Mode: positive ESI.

{"SpectrumId": 1, "ParentMz": 401.2661, "Charge": "1+", "mass_to_charge": [401.267,163.075,137.059,123.044,101.897], "relInt": [999,80,117,151,70], "ion": ["C23H38NaO4+ (precursor)","C10H11O2+","C8H9O2+","C7H7O2+",""]}
Annotation: Tentatively the lipid MG 20:4 (C23H38O4, [M+Na]+). This ion alone may not settle the call. Estimated probability 0.82. RT 442 s.

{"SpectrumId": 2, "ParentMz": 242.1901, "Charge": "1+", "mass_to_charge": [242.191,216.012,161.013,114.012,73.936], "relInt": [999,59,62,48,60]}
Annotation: Ion formula probably C17H24N+. RT 702 s.

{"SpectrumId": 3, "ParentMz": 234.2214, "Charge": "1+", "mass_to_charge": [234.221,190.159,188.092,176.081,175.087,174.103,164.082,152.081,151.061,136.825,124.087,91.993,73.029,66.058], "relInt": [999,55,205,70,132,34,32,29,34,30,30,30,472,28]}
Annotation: No confident formula. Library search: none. RT 706 s.

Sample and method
Organism or sample type: Rattus norvegicus
Mass spectrometer: Q Exactive
Setting: site NY
Extract: 50% MeOH
Material: cecum
Method: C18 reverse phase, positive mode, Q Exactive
Study: CMI - SEED - Cecum Metabolomics
